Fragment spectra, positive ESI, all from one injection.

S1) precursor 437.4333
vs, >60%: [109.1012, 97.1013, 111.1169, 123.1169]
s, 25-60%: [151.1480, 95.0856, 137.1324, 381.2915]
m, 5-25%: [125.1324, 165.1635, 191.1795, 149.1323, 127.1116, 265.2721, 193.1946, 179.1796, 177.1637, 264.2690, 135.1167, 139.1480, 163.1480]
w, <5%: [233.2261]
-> Peaks explained: 109.1012 C8H13+, 97.1013 C7H13+. Likely formula C29H56O2 ([M+H]+, ion C29H57O2+). (p = 0.86). Retention 41.6 min.

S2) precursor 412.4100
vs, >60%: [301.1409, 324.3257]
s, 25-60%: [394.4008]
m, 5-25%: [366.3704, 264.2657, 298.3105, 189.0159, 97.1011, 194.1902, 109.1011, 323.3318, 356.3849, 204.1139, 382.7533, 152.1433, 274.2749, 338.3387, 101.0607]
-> Mass differences fit H2O to 394.4008, C2H6O to 366.3704. Low-mass fragments fit 152.1433 C10H18N+, 109.1011 C8H13+, 97.1011 C7H13+. Retention 41.7 min.

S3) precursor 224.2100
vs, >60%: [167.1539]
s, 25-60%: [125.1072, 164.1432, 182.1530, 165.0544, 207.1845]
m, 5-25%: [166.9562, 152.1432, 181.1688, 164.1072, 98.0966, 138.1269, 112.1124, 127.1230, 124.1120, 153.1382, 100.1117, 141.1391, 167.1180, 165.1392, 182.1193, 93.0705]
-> Mass differences fit NH3 to 207.1845. Low-mass fragments fit 167.1539 C10H19N2+, 164.1432 C11H18N+, 153.1382 C9H17N2+, 152.1432 C10H18N+, 138.1269 C9H16N+, 125.1072 C7H13N2+, 100.1117 C6H14N+. Retention 41.8 min.

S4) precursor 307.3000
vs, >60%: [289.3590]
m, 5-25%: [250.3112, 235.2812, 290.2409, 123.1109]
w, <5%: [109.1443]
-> Ion formula C21H39O+; adduct and structure open. This scan alone may not settle the call. Much of the strong signal is not assigned to this ion. Retention 41.8 min.

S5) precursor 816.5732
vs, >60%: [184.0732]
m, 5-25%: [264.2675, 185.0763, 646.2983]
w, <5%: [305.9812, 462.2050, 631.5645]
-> Fragments: 631.5645 C41H75O4+, 264.2675 C18H34N+, 184.0732 C5H15NO4P+. Probably PS 38:2, C44H82NO10P, as [M+H]+. (p = 0.90). Retention 42.0 min.

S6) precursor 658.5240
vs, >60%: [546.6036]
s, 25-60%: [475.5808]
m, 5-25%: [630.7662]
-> Reads as inorganic or metal-containing ion. This scan alone may not settle the call. (p = 0.77). Retention 42.1 min.

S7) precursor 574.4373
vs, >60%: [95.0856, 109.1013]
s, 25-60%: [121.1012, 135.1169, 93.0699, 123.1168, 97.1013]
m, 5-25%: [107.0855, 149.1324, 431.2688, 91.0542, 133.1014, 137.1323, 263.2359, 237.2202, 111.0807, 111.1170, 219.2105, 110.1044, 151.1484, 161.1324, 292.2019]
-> Low-mass fragments fit 135.1169 C10H15+, 123.1168 C9H15+, 121.1012 C9H13+, 109.1013 C8H13+, 107.0855 C8H11+, 97.1013 C7H13+, 95.0856 C7H11+, 93.0699 C7H9+. Retention 42.3 min.

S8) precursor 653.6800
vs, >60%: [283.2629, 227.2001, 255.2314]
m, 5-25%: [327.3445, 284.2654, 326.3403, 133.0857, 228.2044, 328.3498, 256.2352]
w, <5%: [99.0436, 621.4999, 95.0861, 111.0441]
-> Tentative formulas, best first: C43H89O3+ (score 0.76, explains 60%). Top candidate: [M+H]+ of C43H88O3. Under C43H89O3+: assigned ions: 283.2629 C18H35O2+, 255.2314 C16H31O2+, 227.2001 C14H27O2+, 95.0861 C7H11+. Retention 42.4 min.

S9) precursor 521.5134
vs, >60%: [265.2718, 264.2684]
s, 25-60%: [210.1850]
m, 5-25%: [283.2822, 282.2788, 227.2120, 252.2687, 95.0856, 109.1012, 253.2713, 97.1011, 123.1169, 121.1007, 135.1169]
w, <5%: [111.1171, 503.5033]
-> Low-mass fragments fit 135.1169 C10H15+, 123.1169 C9H15+, 121.1007 C9H13+, 109.1012 C8H13+, 97.1011 C7H13+, 95.0856 C7H11+. Retention 42.4 min.

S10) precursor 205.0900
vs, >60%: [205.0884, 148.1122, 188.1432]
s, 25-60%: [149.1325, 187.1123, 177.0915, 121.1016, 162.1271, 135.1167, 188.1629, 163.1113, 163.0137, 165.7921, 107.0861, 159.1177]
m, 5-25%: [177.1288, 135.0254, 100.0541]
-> No confident match or formula. Retention 42.4 min.

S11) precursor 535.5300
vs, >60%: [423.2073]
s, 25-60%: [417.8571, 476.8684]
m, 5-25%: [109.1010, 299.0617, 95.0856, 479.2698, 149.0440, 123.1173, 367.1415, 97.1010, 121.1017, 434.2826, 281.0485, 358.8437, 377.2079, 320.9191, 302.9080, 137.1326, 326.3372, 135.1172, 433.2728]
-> Low-mass fragments fit 137.1326 C10H17+, 135.1172 C10H15+, 123.1173 C9H15+, 121.1017 C9H13+, 109.1010 C8H13+, 97.1010 C7H13+, 95.0856 C7H11+. Retention 42.5 min.

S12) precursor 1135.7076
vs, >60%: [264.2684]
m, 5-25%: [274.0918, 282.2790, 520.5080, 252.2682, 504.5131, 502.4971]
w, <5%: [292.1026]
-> Main product ions: 282.2790 C18H36NO+, 274.0918 C11H16NO7+, 264.2684 C18H34N+, 252.2682 C17H34N+. Tentatively GM3 d18:1/16:0, CCCCCCCCCCCCCC=CC(O)C(COC1OC(CO)C(OC2OC(CO)C(O)C(OC3(C(=O)O)CC(O)C(NC(C)=O)C(C(O)C(O)CO)O3)C2O)C(O)C1O)NC(=O)CCCCCCCCCCCCCCC or a related isomer (C57H104N2O21, [M+H-H2O]+). Class: Sphingolipids. (p = 0.51). Retention 42.5 min.
Chance of each structure for C57H104N2O21 [M+H-H2O]+: GM3 d18:1/16:0, CCCCCCCCCCCCCC=CC(O)C(COC1OC(CO)C(OC2OC(CO)C(O)C(OC3(C(=O)O)CC(O)C(NC(C)=O)C(C(O)C(O)CO)O3)C2O)C(O)C1O)NC(=O)CCCCCCCCCCCCCCC 0.30 | none of these 0.70

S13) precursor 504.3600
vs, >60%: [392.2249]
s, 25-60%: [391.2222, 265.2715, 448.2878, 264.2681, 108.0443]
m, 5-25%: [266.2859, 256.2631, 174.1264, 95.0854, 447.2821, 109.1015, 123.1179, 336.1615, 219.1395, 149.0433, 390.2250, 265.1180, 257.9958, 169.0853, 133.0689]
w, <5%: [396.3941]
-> Low-mass fragments fit 109.1015 C8H13+, 95.0854 C7H11+. Retention 42.5 min.

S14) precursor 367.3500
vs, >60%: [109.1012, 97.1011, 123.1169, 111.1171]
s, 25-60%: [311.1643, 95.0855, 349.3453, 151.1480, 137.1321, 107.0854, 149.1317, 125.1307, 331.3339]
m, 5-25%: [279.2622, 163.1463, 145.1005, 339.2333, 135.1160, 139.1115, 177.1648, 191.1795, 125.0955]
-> Low-mass fragments fit 151.1480 C11H19+, 137.1321 C10H17+, 123.1169 C9H15+, 111.1171 C8H15+, 109.1012 C8H13+, 107.0854 C8H11+, 97.1011 C7H13+, 95.0855 C7H11+. Retention 42.6 min.

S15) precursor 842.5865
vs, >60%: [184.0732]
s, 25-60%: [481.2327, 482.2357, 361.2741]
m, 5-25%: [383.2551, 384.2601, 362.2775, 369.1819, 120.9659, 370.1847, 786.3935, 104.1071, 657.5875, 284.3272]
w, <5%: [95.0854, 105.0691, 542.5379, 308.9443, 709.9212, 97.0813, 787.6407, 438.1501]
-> Best ion formula, uncertain: C46H85NO10P+. (p = 0.51). Retention 42.6 min.

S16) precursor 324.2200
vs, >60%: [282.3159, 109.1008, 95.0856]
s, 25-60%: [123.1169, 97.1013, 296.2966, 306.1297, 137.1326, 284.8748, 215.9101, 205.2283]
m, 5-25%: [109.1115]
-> Low-mass fragments fit 137.1326 C10H17+, 123.1169 C9H15+, 109.1008 C8H13+, 97.1013 C7H13+, 95.0856 C7H11+. Retention 42.8 min.

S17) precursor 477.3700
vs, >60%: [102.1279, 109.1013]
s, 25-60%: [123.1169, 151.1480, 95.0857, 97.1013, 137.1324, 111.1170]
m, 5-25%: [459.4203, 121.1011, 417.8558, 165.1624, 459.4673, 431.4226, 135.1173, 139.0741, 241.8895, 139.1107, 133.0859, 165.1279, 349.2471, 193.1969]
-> Low-mass fragments fit 151.1480 C11H19+, 137.1324 C10H17+, 123.1169 C9H15+, 111.1170 C8H15+, 109.1013 C8H13+, 102.1279 C6H16N+, 97.1013 C7H13+, 95.0857 C7H11+. Retention 42.8 min.

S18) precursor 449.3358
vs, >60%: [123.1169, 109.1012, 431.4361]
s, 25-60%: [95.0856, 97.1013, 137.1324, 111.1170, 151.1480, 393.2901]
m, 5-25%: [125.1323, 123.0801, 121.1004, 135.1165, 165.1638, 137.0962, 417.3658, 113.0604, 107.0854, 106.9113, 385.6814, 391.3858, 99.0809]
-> Low-mass fragments fit 151.1480 C11H19+, 137.1324 C10H17+, 125.1323 C9H17+, 123.1169 C9H15+, 111.1170 C8H15+, 109.1012 C8H13+, 97.1013 C7H13+, 95.0856 C7H11+. Retention 42.8 min.

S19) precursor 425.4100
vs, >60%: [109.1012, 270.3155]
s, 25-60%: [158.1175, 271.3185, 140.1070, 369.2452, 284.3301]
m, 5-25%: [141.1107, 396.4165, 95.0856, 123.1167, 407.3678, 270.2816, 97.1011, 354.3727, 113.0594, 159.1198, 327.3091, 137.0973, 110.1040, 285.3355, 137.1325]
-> Low-mass fragments fit 137.1325 C10H17+, 123.1167 C9H15+, 109.1012 C8H13+, 97.1011 C7H13+, 95.0856 C7H11+. Tentative formulas, best first: C26H53N2O2+ (score 0.33, explains 58%). Retention 42.9 min.

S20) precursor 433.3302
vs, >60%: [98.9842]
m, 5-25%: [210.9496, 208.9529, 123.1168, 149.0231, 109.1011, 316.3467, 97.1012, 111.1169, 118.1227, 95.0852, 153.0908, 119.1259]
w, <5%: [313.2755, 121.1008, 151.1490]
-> Best ion formula, uncertain: C27H45O4+. This scan alone may not settle the call. Much of the strong signal is not assigned to this ion. Retention 43.0 min.

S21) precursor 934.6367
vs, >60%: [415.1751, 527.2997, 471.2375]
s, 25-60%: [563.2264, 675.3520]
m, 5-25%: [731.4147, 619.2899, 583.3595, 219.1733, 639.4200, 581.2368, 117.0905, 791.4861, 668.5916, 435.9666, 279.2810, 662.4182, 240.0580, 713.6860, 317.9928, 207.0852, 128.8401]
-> Assigned ions: 583.3595 C35H51O7+, 527.2997 C31H43O7+, 471.2375 C27H35O7+, 415.1751 C23H27O7+. Tentatively CC(C)(C)c1cc(CCC(=O)OCC(CO)(COC(=O)CCc2cc(C(C)(C)C)c(O)c(C(C)(C)C)c2)COC(=O)CCc2cc(C(C)(C)C)c(O)c(C(C)(C)C)c2)cc(C(C)(C)C)c1O (C56H84O10, [M+NH4]+). (p = 0.68). Retention 43.1 min.
Chance of each structure for C56H84O10 [M+NH4]+: CC(C)(C)c1cc(CCC(=O)OCC(CO)(COC(=O)CCc2cc(C(C)(C)C)c(O)c(C(C)(C)C)c2)COC(=O)CCc2cc(C(C)(C)C)c(O)c(C(C)(C)C)c2)cc(C(C)(C)C)c1O 0.68 | none of these 0.32

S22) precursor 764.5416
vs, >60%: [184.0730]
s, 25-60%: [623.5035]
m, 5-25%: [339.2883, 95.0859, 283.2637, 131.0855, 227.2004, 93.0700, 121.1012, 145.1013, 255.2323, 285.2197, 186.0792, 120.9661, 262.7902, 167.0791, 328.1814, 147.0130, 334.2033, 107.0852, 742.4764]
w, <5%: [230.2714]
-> Assigned ions: 339.2883 C21H39O3+, 283.2637 C18H35O2+, 227.2004 C14H27O2+, 184.0730 C5H15NO4P+, 131.0855 C10H11+, 95.0859 C7H11+. Best ion formula, uncertain: C40H79NO10P+. Class: Glycerophospholipids. (p = 0.75). Retention 43.2 min.

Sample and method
Organism: Homo sapiens
Acquired on: LTQ Orbitrap Velos
Sample metadata: method: lipidomics LC-MS/MS positive mode, HSS T3 column, LTQ Orbitrap Velos; material: primary human airway epithelial cells; treatment: icMERS-CoV infection; time: 12 h
Study: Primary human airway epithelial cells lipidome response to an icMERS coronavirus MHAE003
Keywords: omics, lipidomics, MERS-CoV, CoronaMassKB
